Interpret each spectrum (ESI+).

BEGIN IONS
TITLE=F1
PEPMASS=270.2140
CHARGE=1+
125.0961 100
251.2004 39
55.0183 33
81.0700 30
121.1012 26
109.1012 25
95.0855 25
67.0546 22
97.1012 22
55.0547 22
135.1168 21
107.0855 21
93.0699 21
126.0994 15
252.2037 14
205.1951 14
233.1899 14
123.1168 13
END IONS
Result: Tentative composition C16H29O3+. What was isolated is the M+1 isotope of that ion. Estimated probability 0.66. Elutes at 4.3 min.

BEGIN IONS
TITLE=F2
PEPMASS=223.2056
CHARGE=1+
125.0961 100 C8H13O+ (C7H14 lost)
223.2057 66 precursor
155.9747 42
55.0183 38 C3H3O+
200.9724 35
97.1012 26 C7H13+
177.9564 26
55.0547 24 C4H7+
179.1010 24
144.0620 23
153.0672 21
137.0541 21
95.0855 20 C7H11+
188.1063 20
81.0701 18 C6H9+
69.0702 18 C5H9+
153.1274 17 C10H17O+ (C5H10 lost)
83.0856 15 C6H11+
END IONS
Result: Likely formula C15H26O ([M+H]+, ion C15H27O+). Estimated probability 0.71. Elutes at 4.9 min.

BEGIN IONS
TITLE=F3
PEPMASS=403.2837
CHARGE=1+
403.2862 100 precursor
134.0712 69
385.2723 38 C25H37O3+ (H2O lost)
97.1013 38 C7H13+
109.0651 36 C7H9O+
206.1538 33
97.0648 33 C6H9O+
125.0961 32 C8H13O+
95.0856 27 C7H11+
81.0700 26 C6H9+
107.0856 12 C8H11+
135.1168 10 C10H15+
83.0855 10 C6H11+
55.0547 10 C4H7+
384.2654 10 C25H36O3+•
188.1430 9
91.0541 9 C7H7+
119.0855 9 C9H11+
END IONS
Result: Likely formula C25H38O4 ([M+H]+, ion C25H39O4+). A better scan would help confirm this. Estimated probability 0.86. Elutes at 4.4 min.
Candidates for C25H38O4 [M+H]+, with the chance of each: COC(=O)CCC(C)C1CCC2C3CCC4CC(=O)CCC4(C)C3CC(=O)C12C, p=22%; COC(=O)CCC(C)C1CCC2C3CCC4CC5CCC4(C)C3(O5)C(=O)CC12C, p=4%; COC(=O)CCC(C)C1CCC2C3C(=O)CC4CCCCC4(C)C3C(=O)CC12C, p=3%; something else, p=71%

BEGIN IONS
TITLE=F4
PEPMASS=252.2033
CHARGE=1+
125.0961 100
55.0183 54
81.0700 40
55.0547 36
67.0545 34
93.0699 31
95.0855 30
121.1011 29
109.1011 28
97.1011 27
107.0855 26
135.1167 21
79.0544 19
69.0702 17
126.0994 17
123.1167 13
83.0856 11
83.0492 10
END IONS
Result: Tentative composition C16H27O2+. What was isolated is the M+1 isotope of that ion. Estimated probability 0.89. Elutes at 4.3 min.

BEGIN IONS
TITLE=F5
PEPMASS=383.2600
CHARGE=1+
121.0648 100 C8H9O+
147.0804 42 C10H11O+
249.1847 36 C16H25O2+
115.0753 30 C6H11O2+
173.0960 26 C12H13O+
217.1585 25 C15H21O+
177.0909 22 C11H13O2+
149.0962 21 C10H13O+
135.0805 20 C9H11O+
175.1482 17 C13H19+
199.1478 15 C15H19+
133.0647 15 C9H9O+
135.1168 14 C10H15+
383.2587 13 precursor
121.1010 13 C9H13+
103.0390 13 C4H7O3+
95.0855 12 C7H11+
107.0855 12 C8H11+
END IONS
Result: Tentative composition C25H35O3+. Estimated probability 0.72. Elutes at 4.8 min.

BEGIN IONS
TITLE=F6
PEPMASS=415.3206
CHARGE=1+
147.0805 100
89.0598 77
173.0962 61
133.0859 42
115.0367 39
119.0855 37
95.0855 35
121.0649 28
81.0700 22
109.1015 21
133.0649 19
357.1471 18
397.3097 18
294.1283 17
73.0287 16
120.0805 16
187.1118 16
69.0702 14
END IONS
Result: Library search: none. No formula scored well. Precursor loses H2O to 397.3097. Low-mass fragments fit 121.0649 C8H9O+, 120.0805 C8H10N+, 119.0855 C9H11+, 109.1015 C8H13+, 95.0855 C7H11+, 89.0598 C4H9O2+, 81.0700 C6H9+, 73.0287 C3H5O2+, 69.0702 C5H9+. Commonly read as 120.0805 (phenylalanine immonium), 89.0598 (polyethylene glycol unit), though other structures fit. Elutes at 4.4 min.

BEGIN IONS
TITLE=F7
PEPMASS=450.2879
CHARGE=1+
326.2690 100 C19H36NO3+
88.0394 86 C3H6NO2+
239.2376 50 C16H31O+
71.0858 31 C5H11+
95.0856 30 C7H11+
57.0706 25 C4H9+
83.0860 23 C6H11+
109.1015 21 C8H13+
85.1016 18 C6H13+
317.2882 17 C19H41OS+
280.2640 16 C18H34NO+
81.0702 15 C6H9+
427.1438 9
405.1637 8
308.2593 8 C19H34NO2+
69.0703 7 C5H9+
212.0602 7
327.2727 6
END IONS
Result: Likely formula C22H43NO6S ([M+H]+, ion C22H44NO6S+). Estimated probability 0.70. Elutes at 4.3 min.

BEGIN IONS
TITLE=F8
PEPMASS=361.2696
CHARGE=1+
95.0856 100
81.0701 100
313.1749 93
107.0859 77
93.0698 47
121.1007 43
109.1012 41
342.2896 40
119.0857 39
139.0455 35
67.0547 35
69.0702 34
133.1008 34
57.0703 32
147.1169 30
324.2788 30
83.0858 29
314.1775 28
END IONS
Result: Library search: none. No formula scored well. Low-mass fragments fit 147.1169 C11H15+, 133.1008 C10H13+, 121.1007 C9H13+, 119.0857 C9H11+, 109.1012 C8H13+, 107.0859 C8H11+, 95.0856 C7H11+, 93.0698 C7H9+, 83.0858 C6H11+, 81.0701 C6H9+, 69.0702 C5H9+, 67.0547 C5H7+, 57.0703 C4H9+. Elutes at 4.2 min.

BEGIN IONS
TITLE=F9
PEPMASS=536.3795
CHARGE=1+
356.3160 100 C21H42NO3+
268.2996 81 C18H38N+
374.3263 51 C21H44NO4+
106.0497 17 C3H8NO3+
118.0497 14 C4H8NO3+
357.3197 9
57.0704 8 C4H9+
269.3033 7
59.0496 6 C3H7O+
83.0857 5 C6H11+
69.0703 4
97.1013 3
89.0599 3
375.3323 3
95.0856 3
71.0858 3
254.2484 3
88.0395 3
END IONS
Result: Tentatively the lipid HexCer 21:0;O3 (C27H53NO9, [M+H]+). Estimated probability 0.58. Elutes at 4.5 min.

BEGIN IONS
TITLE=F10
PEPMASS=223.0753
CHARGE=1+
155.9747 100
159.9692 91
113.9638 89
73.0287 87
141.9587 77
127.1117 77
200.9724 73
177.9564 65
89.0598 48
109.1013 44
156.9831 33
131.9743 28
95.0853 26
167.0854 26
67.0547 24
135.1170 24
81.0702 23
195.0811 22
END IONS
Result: Tentative composition C15H11O2+. Possibly formed in the source. Some main peaks are unassigned, so the spectrum may be mixed. Elutes at 4.4 min.

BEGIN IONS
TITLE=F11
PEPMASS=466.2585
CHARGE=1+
105.0698 100 C8H9+
241.1069 28 C12H17O5+
177.0910 21 C11H13O2+
103.0390 16 C4H7O3+
149.0961 13 C10H13O+
147.0803 7 C10H11O+
133.0647 6 C9H9O+
135.0803 4 C9H11O+
223.0956 4 C12H15O4+
106.0730 4
163.1116 2
121.0649 2
87.0442 2
195.1019 2
191.1066 2
447.3461 2
149.0599 2
END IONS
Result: Likely formula C28H32O5 ([M+NH4]+, ion C28H36NO5+). Estimated probability 0.86. Elutes at 4.6 min.

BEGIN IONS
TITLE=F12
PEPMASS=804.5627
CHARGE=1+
131.0703 100 C6H11O3+
59.0496 96 C3H7O+
103.0754 18 C5H11O2+
117.0909 10 C6H13O2+
175.1326 4 C9H19O3+
189.1119 4 C9H17O4+
447.3458 3
57.0340 3
END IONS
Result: Tentative composition C39H82NO15+. Estimated probability 0.69. Elutes at 4.3 min.
Candidates for C39H78O15 [M+NH4]+, with the chance of each: CC(O)COC(C)COC(C)COC(C)COC(C)COC(C)COC(C)COC(C)COC(C)COC(C)COC(C)COC(C)COC(C)C(=O)O (in silico), p=11%; CC(O)COC(C)COC(C)COC(C)COC(C)COC(C)COC(C)COC(C)COC(C)COC(C)COC(C)COC(C)COCCC(=O)O, p=6%; something else, p=83%

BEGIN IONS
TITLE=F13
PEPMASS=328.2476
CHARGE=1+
195.1380 100 C12H19O2+
255.1590 92 C14H23O4+ (C4H11N lost)
89.0598 21
133.0860 11
57.0703 7 C4H9+
109.1012 6 C8H13+
310.3109 6
73.0287 6 C3H5O2+
196.1407 5
256.1629 5
311.2210 4 C18H31O4+ (NH3 lost)
283.1751 4
149.1331 4
133.0650 4
151.1480 4
95.0855 3
139.0753 3
137.0959 3
END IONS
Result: Likely formula C18H30O4 ([M+NH4]+, ion C18H34NO4+). Estimated probability 0.87. Elutes at 4.7 min.

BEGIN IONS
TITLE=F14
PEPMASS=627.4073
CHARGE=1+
325.1981 100 C16H30NaO5+
89.0597 32 C4H9O2+
59.0495 26 C3H7O+
133.0860 20 C6H13O3+
73.0287 11 C3H5O2+
57.0704 10 C4H9+
177.1123 6 C8H17O4+
87.0443 6 C4H7O2+
71.0858 6 C5H11+
326.2032 5
69.0702 5 C5H9+
117.0911 5 C6H13O2+
103.0389 4 C4H7O3+
131.0700 3
57.0342 3
209.2151 3
448.1991 3
369.3243 3
END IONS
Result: Tentative composition C32H60NaO10+. Estimated probability 0.62. Elutes at 5.0 min.

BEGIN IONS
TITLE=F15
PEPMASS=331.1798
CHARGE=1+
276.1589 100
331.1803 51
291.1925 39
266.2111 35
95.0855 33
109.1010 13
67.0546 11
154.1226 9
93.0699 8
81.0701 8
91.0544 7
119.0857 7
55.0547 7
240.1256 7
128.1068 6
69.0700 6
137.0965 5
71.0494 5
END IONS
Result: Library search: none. No formula scored well. Low-mass fragments fit 119.0857 C9H11+, 109.1010 C8H13+, 95.0855 C7H11+, 93.0699 C7H9+, 91.0544 C7H7+, 81.0701 C6H9+, 69.0700 C5H9+, 67.0546 C5H7+, 55.0547 C4H7+. Elutes at 4.2 min.

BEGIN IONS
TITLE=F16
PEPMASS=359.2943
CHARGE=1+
97.0648 100 C6H9O+
109.0648 96 C7H9O+
359.2948 78 precursor
254.2841 25
342.3001 24
95.0855 14 C7H11+
81.0701 14 C6H9+
69.0702 11 C5H9+
319.2254 10
341.2838 10 C24H37O+ (H2O lost)
178.0946 9
85.0650 9 C5H9O+
109.1010 9 C8H13+
83.0494 8 C5H7O+
123.0802 8 C8H11O+
135.1171 7 C10H15+
83.0857 7 C6H11+
179.0970 7
END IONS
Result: [M+H]+ of C24H38O2; best candidate, uncertain: 24-Hydroxychola-4-ene-3-one, CC(CCCO)C1CCC2C3CCC4=CC(=O)CCC4(C)C3CCC12C. Class: Steroids and steroid derivatives. Estimated probability 0.52. Elutes at 4.7 min.
Candidates for C24H38O2 [M+H]+, with the chance of each: 24-Hydroxychola-4-ene-3-one, CC(CCCO)C1CCC2C3CCC4=CC(=O)CCC4(C)C3CCC12C, p=52%; C=C1CCC(O)CC1=CC=C1CCCC2(C)C1CCC2C(C)CCCO, p=4%; CCCCCC1CC2=CC(=O)CCC2(C)C2CCC3(C)C(O)CCC3C12, p=3%; CCCCCC1(O)CCC2C3CCC4=CC(=O)CCC4(C)C3CCC21C, p=3%; CCCC(C)C1CCC2C3C(O)CC4=CC(=O)CCC4(C)C3CCC12C, p=3%; something else, p=35%

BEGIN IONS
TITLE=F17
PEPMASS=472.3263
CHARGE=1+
103.0390 100 C4H7O3+
87.0441 75 C4H7O2+
197.1173 61 C11H17O3+
71.0858 55 C5H11+
121.0648 44 C8H9O+
135.0804 44 C9H11O+
85.1013 38 C6H13+
329.1591 37 C16H25O7+
89.0597 28
165.0910 27 C10H13O2+
57.0704 23 C4H9+
177.0910 23 C11H13O2+
265.1433 22
131.0703 21 C6H11O3+
149.0962 19 C10H13O+
179.1068 18 C11H15O2+
109.0648 13 C7H9O+
209.1173 12 C12H17O3+
END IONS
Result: Tentatively CCCCCCCCCc1ccc(OCCOCCOCCOCCOCC(=O)O)cc1 or a related isomer (C25H42O7, [M+NH4]+). Estimated probability 0.52. Elutes at 4.8 min.
Candidates for C25H42O7 [M+NH4]+, with the chance of each: CCCCCCCCCc1ccc(OCCOCCOCCOCCOCC(=O)O)cc1, p=21%; CCC(C)CCC(CC)c1ccc(OCCOCCOCCOCCOCC(=O)O)cc1, p=9%; CCCCCCC(C)(C)c1ccc(OCCOCCOCCOCCOCC(=O)O)cc1 (in silico), p=5%; something else, p=65%

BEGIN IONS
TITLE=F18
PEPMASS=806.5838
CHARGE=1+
89.0597 100 C4H9O2+
133.0859 47 C6H13O3+
57.0703 23 C4H9+
71.0858 20 C5H11+
85.1013 17 C6H13+
87.0440 16 C4H7O2+
177.1123 12 C8H17O4+
73.0650 8 C4H9O+
117.0910 7 C6H13O2+
447.3491 5
131.0704 3
99.1169 3
155.1795 3
107.0703 3
175.0968 2
END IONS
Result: Tentatively CCCCCCCCCCCOCCOCCOCCOCCOCCOCCOCCOCCOCCOCCOCCOCCOCCOCCO or a related isomer (C39H80O15, [M+NH4]+). Estimated probability 0.52. Elutes at 4.6 min.
Candidates for C39H80O15 [M+NH4]+, with the chance of each: CCCCCCCCCCCOCCOCCOCCOCCOCCOCCOCCOCCOCCOCCOCCOCCOCCOCCO, p=38%; something else, p=62%

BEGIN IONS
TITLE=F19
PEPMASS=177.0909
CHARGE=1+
119.0856 100 C9H11+ (C2H2O2 lost)
153.9370 86
149.0599 73 C9H9O2+ (C2H4 lost)
147.0804 69 C10H11O+ (CH2O lost)
177.0900 68 precursor
105.0699 60 C8H9+ (C3H4O2 lost)
149.0963 37 C10H13O+ (CO lost)
135.9264 32
91.0541 27 C7H7+ (C4H6O2 lost)
121.1010 24 C9H13+ (C2O2 lost)
149.0236 22
123.0805 20 C8H11O+ (C3H2O lost)
171.9474 13
119.0487 11 C8H7O+ (C3H6O lost)
133.0649 8 C9H9O+ (C2H4O lost)
88.0215 7
58.0656 6
117.0700 6 C9H9+ (C2H4O2 lost)
END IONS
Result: Composition C11H13O2+; not identified further. A better scan would help confirm this. Estimated probability 0.97. Elutes at 4.7 min.

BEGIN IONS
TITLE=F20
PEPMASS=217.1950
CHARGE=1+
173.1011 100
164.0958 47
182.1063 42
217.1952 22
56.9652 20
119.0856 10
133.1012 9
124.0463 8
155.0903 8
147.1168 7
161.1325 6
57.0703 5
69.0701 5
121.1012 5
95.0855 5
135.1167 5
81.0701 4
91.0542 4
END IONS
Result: Composition C16H25+; not identified further. A better scan would help confirm this. Some main peaks are unassigned, so the spectrum may be mixed. Elutes at 4.5 min.

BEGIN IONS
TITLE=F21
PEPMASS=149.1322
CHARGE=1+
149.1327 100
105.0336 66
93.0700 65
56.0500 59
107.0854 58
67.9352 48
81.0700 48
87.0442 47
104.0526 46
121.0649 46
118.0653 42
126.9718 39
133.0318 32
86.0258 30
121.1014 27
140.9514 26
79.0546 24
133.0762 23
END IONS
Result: Composition C11H17+; not identified further. A better scan would help confirm this. Elutes at 4.3 min.

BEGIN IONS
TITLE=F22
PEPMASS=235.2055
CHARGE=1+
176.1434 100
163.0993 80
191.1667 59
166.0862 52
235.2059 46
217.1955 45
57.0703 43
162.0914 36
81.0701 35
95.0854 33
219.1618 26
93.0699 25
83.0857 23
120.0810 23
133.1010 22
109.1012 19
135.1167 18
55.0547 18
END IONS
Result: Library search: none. No formula scored well. Precursor loses H2O to 217.1955. Low-mass fragments fit 135.1167 C10H15+, 133.1010 C10H13+, 109.1012 C8H13+, 95.0854 C7H11+, 93.0699 C7H9+, 83.0857 C6H11+, 81.0701 C6H9+, 57.0703 C4H9+, 55.0547 C4H7+. Elutes at 4.5 min.

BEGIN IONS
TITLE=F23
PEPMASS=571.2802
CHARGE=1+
486.1910 100 C29H28NO6+ (C5H11N lost)
112.0757 68 C6H10NO+
86.0965 61 C5H12N+
192.1019 45 C11H14NO2+
373.1069 29 C23H17O5+
201.0545 29 C12H9O3+
338.1382 21 C20H20NO4+
336.1590 21 C21H22NO3+
401.1023 20 C24H17O6+
310.1432 20 C19H20NO3+
225.0548 19 C14H9O3+
69.0702 17 C5H9+
166.0863 16 C9H12NO2+
458.1963 16 C28H28NO5+
251.0702 14 C16H11O3+
135.0439 14 C8H7O2+
84.0808 13 C5H10N+
487.1943 12
END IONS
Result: Tentatively O=C(C=CC1C(C(=O)N2CCCCC2)C(C=Cc2ccc3c(c2)OCO3)C1c1ccc2c(c1)OCO2)N1CCCCC1 or a related isomer (C34H38N2O6, [M+H]+). Class: Benzodioxoles. Estimated probability 0.52. Elutes at 4.5 min.
Candidates for C34H38N2O6 [M+H]+, with the chance of each: O=C(C1C=CC(c2ccc3c(c2)OCO3)C(C=Cc2ccc3c(c2)OCO3)C1C(=O)N1CCCCC1)N1CCCCC1, p=14%; O=C(C1C=CC(c2ccc3c(c2)OCO3)C(C(=O)N2CCCCC2)C1C=Cc1ccc2c(c1)OCO2)N1CCCCC1, p=5%; O=C(C=CC1C(C(=O)N2CCCCC2)C(C=Cc2ccc3c(c2)OCO3)C1c1ccc2c(c1)OCO2)N1CCCCC1, p=3%; O=C(C=CC1C(C(=O)N2CCCCC2)C=CC(c2ccc3c(c2)OCO3)C1c1ccc2c(c1)OCO2)N1CCCCC1, p=3%; something else, p=75%

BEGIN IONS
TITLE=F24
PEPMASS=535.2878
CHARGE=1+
535.2874 100 precursor
59.0496 12 C3H7O+
477.2795 10
317.1365 2 C16H22NaO5+
95.0855 2 C7H11+
131.0703 2 C6H11O3+
59.0606 2
103.0391 2 C4H7O3+
484.8698 2
372.1857 2
101.0710 2
107.0858 2 C8H11+
105.0695 2 C8H9+
121.9214 2
135.1174 2 C10H15+
221.1127 2
74.9162 1
114.9415 1
END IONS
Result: Tentative composition C27H44NaO9+. A better scan would help confirm this. Estimated probability 0.80. Elutes at 4.4 min.

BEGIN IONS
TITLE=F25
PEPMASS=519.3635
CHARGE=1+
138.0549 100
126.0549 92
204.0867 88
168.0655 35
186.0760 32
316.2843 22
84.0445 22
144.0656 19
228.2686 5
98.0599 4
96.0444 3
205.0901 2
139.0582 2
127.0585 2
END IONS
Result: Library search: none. No formula scored well. Precursor loses C8H13NO5 to 316.2843. Low-mass fragments fit 144.0656 C6H10NO3+, 84.0445 C4H6NO+. Commonly read as 84.0445 (glutamate or glutamine fragment), though other structures fit. Elutes at 4.2 min.

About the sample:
Source given for the study: environmental samples
Acquired on: Q Exactive
Preparation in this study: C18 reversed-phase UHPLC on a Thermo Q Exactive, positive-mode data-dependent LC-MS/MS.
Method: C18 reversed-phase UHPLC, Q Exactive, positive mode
Title: EMP 500 Metabolomics
